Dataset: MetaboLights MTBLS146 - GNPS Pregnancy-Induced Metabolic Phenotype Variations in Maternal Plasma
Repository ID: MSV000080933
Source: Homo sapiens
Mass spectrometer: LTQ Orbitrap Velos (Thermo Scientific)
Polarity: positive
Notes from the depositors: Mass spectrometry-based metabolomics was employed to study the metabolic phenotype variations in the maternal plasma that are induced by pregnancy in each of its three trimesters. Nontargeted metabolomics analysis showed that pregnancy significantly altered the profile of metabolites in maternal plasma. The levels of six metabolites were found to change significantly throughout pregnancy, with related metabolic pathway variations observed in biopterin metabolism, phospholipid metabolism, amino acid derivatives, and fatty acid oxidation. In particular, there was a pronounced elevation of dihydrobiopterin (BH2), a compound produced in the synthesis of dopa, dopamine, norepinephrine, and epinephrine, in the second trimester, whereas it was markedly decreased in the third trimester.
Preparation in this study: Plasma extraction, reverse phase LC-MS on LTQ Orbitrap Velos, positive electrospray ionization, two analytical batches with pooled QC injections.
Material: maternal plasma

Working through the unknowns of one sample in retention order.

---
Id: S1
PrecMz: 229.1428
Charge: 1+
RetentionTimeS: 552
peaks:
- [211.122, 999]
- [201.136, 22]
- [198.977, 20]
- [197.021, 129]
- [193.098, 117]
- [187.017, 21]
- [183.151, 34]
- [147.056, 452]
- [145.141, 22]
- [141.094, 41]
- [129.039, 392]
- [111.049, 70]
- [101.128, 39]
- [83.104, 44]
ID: Ion formula C12H21O4+; adduct and structure open. This scan alone may not settle the call. Some main peaks are unassigned, so the spectrum may be mixed.

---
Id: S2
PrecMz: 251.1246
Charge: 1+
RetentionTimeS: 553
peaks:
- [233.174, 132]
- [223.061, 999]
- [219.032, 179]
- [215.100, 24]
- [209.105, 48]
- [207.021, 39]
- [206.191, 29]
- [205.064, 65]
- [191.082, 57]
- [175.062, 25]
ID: Best ion formula, uncertain: C12H20NaO4+. This ion alone may not settle the call. Some main peaks are unassigned, so the spectrum may be mixed.

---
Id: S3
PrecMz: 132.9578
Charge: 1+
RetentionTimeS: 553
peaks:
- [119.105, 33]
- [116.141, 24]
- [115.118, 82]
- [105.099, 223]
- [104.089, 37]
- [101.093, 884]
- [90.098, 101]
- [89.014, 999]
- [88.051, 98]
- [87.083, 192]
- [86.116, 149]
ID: Likely inorganic or metal-containing ion. This scan alone may not settle the call. (p = 0.72)

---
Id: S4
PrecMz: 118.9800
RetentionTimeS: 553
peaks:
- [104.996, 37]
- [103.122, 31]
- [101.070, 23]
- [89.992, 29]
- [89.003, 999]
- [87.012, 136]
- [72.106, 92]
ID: Likely inorganic or metal-containing ion. This scan alone may not settle the call. (p = 0.78)

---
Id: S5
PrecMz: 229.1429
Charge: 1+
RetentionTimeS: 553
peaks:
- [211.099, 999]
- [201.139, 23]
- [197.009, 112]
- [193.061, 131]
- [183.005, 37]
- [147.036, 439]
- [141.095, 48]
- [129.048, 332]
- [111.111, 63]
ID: Best ion formula, uncertain: C12H21O4+. This scan alone may not settle the call. Some main peaks are unassigned, so the spectrum may be mixed.

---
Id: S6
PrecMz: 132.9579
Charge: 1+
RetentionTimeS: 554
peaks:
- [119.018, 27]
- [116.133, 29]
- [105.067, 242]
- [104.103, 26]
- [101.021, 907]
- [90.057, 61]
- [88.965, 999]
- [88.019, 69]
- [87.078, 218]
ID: Likely inorganic or metal-containing ion. This scan alone may not settle the call. (p = 0.73)

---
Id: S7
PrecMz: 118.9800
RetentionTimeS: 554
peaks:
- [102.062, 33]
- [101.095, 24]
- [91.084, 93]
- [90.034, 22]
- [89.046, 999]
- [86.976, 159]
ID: Likely inorganic or metal-containing ion. This scan alone may not settle the call. (p = 0.78)

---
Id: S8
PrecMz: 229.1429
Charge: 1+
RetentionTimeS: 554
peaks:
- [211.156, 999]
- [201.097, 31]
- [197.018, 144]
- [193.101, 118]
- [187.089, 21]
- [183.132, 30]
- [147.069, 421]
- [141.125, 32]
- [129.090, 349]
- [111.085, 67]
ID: Best ion formula, uncertain: C12H21O4+. This scan alone may not settle the call. Some main peaks are unassigned, so the spectrum may be mixed.

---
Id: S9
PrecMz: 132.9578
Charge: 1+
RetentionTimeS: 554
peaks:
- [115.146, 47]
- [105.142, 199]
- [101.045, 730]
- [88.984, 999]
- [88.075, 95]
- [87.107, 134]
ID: Likely inorganic or metal-containing ion. This scan alone may not settle the call. (p = 0.64)

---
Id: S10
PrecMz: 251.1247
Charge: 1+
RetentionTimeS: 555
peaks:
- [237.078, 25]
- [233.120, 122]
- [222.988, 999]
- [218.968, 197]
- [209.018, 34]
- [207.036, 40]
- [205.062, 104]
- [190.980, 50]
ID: Ion formula C12H20NaO4+; adduct and structure open. This ion alone may not settle the call. Some main peaks are unassigned, so the spectrum may be mixed.

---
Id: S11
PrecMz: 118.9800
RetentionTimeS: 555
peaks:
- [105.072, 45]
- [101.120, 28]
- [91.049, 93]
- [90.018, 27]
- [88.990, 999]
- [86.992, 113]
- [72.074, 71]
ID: Likely inorganic or metal-containing ion. This scan alone may not settle the call. (p = 0.78)

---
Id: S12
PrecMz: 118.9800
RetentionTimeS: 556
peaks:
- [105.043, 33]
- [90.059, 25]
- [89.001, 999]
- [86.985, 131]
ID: Likely inorganic or metal-containing ion. This scan alone may not settle the call. (p = 0.78)

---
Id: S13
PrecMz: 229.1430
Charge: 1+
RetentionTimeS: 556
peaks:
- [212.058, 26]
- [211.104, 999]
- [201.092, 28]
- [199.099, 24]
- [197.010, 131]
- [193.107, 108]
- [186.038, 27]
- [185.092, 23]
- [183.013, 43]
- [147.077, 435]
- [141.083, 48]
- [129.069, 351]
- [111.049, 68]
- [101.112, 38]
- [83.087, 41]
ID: Best ion formula, uncertain: C12H21O4+. This scan alone may not settle the call. Some main peaks are unassigned, so the spectrum may be mixed.

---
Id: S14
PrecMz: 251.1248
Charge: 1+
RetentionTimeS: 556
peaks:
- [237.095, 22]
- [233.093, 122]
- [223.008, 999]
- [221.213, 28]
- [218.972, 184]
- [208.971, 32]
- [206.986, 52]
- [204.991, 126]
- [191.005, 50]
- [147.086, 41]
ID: Best ion formula, uncertain: C12H20NaO4+. This ion alone may not settle the call. Some main peaks are unassigned, so the spectrum may be mixed.

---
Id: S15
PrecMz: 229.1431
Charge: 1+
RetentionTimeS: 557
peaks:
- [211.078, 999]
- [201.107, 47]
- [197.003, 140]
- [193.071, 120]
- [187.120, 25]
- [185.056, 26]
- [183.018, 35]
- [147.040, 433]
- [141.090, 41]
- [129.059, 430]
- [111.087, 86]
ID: Best ion formula, uncertain: C12H21O4+. This scan alone may not settle the call. Some main peaks are unassigned, so the spectrum may be mixed.
